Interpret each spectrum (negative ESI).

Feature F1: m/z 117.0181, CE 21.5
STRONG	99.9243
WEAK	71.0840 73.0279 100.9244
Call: Reads as inorganic or metal-containing ion. This scan alone may not settle the call. The spectrum may be mixed. RT = 2404 s

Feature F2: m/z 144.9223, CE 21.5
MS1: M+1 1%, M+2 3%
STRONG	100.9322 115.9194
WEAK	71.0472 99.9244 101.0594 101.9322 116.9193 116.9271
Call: Reads as inorganic or metal-containing ion. RT = 2403 s

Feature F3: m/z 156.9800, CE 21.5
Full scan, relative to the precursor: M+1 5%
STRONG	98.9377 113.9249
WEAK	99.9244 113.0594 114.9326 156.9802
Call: Reads as inorganic or metal-containing ion. RT = 2403 s

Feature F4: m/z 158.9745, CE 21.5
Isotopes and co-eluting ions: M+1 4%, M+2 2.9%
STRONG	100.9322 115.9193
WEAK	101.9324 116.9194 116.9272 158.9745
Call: Reads as inorganic or metal-containing ion. RT = 2403 s

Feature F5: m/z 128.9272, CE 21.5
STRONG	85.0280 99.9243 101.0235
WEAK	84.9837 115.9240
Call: Reads as inorganic or metal-containing ion. This scan alone may not settle the call. The spectrum may be mixed. RT = 2404 s

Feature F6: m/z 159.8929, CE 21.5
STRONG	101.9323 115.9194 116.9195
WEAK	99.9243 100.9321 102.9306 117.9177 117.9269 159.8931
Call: Reads as inorganic or metal-containing ion. The spectrum may be mixed. RT = 2403 s

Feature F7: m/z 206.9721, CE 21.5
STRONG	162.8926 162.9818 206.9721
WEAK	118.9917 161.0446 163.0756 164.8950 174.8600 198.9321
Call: Reads as inorganic or metal-containing ion. The spectrum may be mixed. RT = 2404 s

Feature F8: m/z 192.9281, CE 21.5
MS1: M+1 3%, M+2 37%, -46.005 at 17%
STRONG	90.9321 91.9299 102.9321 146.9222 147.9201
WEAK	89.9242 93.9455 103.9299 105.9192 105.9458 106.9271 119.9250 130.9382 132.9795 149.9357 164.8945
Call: Reads as inorganic or metal-containing ion. RT = 2404 s

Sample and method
Organism or sample type: Solanum lycopersicum
MS platform: Thermo Q Exactive Plus Orbitrap
Extract: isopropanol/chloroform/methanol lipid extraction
Treatment: hypoxia (48 h waterlogging)
Strain: Moneymaker
Method: C30 reversed phase, negative mode
Material: roots
Sample: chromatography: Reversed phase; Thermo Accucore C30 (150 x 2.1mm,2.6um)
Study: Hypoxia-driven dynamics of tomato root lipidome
